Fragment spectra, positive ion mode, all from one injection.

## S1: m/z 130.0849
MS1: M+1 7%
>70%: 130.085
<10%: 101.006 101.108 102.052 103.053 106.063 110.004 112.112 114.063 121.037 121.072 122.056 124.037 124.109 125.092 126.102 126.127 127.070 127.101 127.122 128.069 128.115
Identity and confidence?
Tentative composition C6H12NO2+. This scan alone may not settle the call. RT = 5.8 min Energy setting: 8.

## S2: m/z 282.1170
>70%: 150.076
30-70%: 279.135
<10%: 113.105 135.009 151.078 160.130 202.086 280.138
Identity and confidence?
Tentative composition C11H16N5O4+. This spectrum alone may not be enough to confirm it. Estimated probability 0.79. RT = 5.7 min Energy setting: 20.
Annotated peaks: 150.076 C6H8N5+

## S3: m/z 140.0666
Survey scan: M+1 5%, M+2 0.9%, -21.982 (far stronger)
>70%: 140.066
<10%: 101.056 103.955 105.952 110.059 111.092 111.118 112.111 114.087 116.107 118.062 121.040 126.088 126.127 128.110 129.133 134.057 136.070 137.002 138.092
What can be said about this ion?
Tentative composition C5H11NNaO2+. Another ion of the same compound would help confirm this. RT = 5.7 min Energy setting: 9.

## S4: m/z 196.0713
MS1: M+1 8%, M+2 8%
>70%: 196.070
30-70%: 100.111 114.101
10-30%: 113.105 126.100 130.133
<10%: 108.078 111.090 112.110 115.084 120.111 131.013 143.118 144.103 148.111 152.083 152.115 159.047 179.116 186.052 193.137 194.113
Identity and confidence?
Precursor loses CO2 to 152.083. Low-mass fragments fit 114.101 C5H12N3+, 100.111 C6H14N+. RT = 5.5 min Energy setting: 13.

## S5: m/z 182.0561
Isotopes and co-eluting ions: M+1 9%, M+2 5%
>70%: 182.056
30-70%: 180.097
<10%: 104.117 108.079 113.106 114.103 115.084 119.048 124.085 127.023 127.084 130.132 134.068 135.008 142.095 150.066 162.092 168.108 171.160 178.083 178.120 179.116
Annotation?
Tentative composition C7H13KNO2+. Another ion of the same compound would help confirm this. RT = 5.4 min Energy setting: 12.1.

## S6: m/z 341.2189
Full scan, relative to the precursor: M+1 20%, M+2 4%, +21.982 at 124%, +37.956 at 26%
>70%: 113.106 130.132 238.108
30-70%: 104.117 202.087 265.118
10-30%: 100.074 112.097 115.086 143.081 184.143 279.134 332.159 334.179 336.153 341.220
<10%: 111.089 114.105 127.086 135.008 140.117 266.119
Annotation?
Low-mass fragments fit 130.132 C6H16N3+, 115.086 C5H11N2O+, 113.106 C6H13N2+, 104.117 C4H14N3+. RT = 5.5 min Energy setting: 25.

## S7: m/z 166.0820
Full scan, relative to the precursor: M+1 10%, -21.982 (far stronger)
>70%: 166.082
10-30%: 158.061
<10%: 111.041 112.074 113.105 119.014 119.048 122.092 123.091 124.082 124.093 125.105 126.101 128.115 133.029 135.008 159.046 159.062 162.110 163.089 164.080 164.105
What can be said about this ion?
Tentative composition C7H13NNaO2+. This scan alone may not settle the call. RT = 5.6 min Energy setting: 11.

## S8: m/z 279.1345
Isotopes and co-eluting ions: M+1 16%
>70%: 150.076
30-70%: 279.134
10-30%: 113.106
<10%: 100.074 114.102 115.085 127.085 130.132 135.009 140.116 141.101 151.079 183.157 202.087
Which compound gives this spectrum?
Low-mass fragments fit 113.106 C6H13N2+. RT = 5.7 min Energy setting: 20.

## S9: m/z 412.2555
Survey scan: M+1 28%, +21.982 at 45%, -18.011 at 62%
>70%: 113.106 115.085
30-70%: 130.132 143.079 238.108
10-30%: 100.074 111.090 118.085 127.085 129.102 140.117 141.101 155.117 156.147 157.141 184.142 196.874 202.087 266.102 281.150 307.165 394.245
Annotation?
Precursor loses H2O to 394.245. Low-mass fragments fit 156.147 C8H18N3+, 140.117 C7H14N3+, 130.132 C6H16N3+, 129.102 C6H13N2O+, 118.085 C5H12NO2+, 115.085 C5H11N2O+, 113.106 C6H13N2+, 111.090 C6H11N2+. RT = 5.7 min Energy setting: 31.

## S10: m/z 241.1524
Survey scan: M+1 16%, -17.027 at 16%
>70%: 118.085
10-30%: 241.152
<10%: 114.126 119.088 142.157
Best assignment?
Low-mass fragments fit 118.085 C5H12NO2+. Candidate ion formulas, none certain: C12H21N2O3+ 0.73. The first would be C12H20N2O3 as [M+H]+. RT = 5.8 min Energy setting: 17.

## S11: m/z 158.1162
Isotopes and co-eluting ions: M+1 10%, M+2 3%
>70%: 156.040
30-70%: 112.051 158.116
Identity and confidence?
Tentative composition C8H16NO2+. This scan alone may not settle the call. Some main peaks are unassigned, so the spectrum may be mixed. RT = 5.8 min Energy setting: 10.

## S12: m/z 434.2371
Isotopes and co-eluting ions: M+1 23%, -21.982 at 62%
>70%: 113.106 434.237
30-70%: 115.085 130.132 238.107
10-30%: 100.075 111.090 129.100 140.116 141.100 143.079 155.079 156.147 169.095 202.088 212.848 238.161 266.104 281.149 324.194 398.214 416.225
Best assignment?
Precursor loses H2O to 416.225, 2 H2O to 398.214. Low-mass fragments fit 130.132 C6H16N3+, 115.085 C5H11N2O+, 113.106 C6H13N2+, 111.090 C6H11N2+, 100.075 C5H10NO+. RT = 5.5 min Energy setting: 32.

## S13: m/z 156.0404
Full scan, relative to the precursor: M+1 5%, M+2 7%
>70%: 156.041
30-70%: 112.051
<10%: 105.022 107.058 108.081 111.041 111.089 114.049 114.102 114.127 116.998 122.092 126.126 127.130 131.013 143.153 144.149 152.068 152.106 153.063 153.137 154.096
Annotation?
Composition C3H11NO4P+; not identified further. This scan alone may not settle the call. Estimated probability 0.93. RT = 5.6 min Energy setting: 10.

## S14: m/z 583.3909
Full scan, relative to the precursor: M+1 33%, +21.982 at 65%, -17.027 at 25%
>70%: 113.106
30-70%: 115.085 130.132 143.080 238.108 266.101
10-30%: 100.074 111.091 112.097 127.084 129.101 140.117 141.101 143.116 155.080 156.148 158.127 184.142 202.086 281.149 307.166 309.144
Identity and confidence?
Low-mass fragments fit 158.127 C7H16N3O+, 156.148 C8H18N3+, 143.080 C6H11N2O2+, 130.132 C6H16N3+, 115.085 C5H11N2O+, 113.106 C6H13N2+, 111.091 C6H11N2+. RT = 5.6 min Energy setting: 44.

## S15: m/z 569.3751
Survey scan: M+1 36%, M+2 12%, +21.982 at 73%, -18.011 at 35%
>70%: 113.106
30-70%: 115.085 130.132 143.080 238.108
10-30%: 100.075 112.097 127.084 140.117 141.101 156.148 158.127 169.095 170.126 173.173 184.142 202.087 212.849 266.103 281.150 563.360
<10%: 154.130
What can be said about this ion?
Low-mass fragments fit 158.127 C7H16N3O+, 156.148 C8H18N3+, 143.080 C6H11N2O2+, 140.117 C7H14N3+, 130.132 C6H16N3+, 115.085 C5H11N2O+, 113.106 C6H13N2+. RT = 5.6 min Energy setting: 43.

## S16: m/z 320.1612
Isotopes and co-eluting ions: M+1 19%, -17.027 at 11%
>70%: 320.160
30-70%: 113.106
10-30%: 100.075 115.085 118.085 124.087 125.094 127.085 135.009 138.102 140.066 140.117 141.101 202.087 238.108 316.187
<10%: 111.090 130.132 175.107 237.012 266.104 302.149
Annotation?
Low-mass fragments fit 130.132 C6H16N3+, 118.085 C5H12NO2+, 115.085 C5H11N2O+, 113.106 C6H13N2+, 111.090 C6H11N2+. Candidate ion formulas, none certain: C13H26N3O4S+ 0.19. RT = 5.8 min Energy setting: 23.

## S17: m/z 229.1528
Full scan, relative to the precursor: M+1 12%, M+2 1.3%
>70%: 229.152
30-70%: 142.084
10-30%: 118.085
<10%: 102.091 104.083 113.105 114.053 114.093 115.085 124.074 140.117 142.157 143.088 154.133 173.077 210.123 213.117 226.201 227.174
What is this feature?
Tentative composition C11H21N2O3+. Estimated probability 0.83. RT = 5.7 min Energy setting: 16.
Annotated peaks: 102.091 C5H12NO+; 114.053 C5H8NO2+; 118.085 C5H12NO2+; 124.074 C7H10NO+; 142.084 C7H12NO2+ (loss of C4H9NO); 142.157 C9H20N+ (loss of C2HNO3); 229.152 C11H21N2O3+ precursor

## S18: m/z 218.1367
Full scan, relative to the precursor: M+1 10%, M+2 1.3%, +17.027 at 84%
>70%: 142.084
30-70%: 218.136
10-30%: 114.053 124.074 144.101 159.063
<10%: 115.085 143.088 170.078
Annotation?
Tentative composition C10H20NO4+. This scan alone may not settle the call. Estimated probability 0.85. RT = 5.8 min Energy setting: 15.
Annotated peaks: 124.074 C7H10NO+ (loss of C3H10O3); 142.084 C7H12NO2+ (loss of C3H8O2); 144.101 C7H14NO2+ (loss of C3H6O2); 159.063 C7H11O4+ (loss of C3H9N); 218.136 C10H20NO4+ precursor

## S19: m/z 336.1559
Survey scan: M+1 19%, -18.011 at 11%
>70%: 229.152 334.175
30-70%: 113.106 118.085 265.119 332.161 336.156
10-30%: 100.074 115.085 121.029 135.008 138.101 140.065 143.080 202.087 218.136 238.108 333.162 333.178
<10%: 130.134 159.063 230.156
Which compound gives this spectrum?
Tentative composition C19H23NNaO3+. Another ion of the same compound would help confirm this. Some main peaks are unassigned, so the spectrum may be mixed. RT = 5.9 min Energy setting: 24.

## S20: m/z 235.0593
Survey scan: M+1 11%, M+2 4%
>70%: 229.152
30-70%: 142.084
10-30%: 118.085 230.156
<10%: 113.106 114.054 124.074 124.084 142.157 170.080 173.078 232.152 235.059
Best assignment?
Low-mass fragments fit 118.085 C5H12NO2+, 114.054 C5H8NO2+. RT = 5.7 min Energy setting: 16.

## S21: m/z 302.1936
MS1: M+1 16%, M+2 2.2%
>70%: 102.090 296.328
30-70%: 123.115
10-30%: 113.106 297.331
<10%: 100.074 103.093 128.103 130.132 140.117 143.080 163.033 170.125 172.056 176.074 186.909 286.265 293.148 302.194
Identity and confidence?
Tentative composition C15H28NO5+. Some main peaks are unassigned, so the spectrum may be mixed. RT = 5.9 min Energy setting: 22.

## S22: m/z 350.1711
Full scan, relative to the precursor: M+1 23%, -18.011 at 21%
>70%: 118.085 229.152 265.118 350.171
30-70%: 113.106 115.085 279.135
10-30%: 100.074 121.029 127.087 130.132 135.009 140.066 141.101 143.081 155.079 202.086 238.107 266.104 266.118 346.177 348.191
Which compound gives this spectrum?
Low-mass fragments fit 130.132 C6H16N3+, 118.085 C5H12NO2+, 115.085 C5H11N2O+, 113.106 C6H13N2+. Candidate ion formulas, none certain: C14H28N3O5S+ 0.24. RT = 5.8 min Energy setting: 26.

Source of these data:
Organism or sample type: Homo sapiens
Instrument: Agilent 6550 QTOF
Clinical group: unexplained infertility
Material: follicular fluid
Method: HILIC positive mode
Run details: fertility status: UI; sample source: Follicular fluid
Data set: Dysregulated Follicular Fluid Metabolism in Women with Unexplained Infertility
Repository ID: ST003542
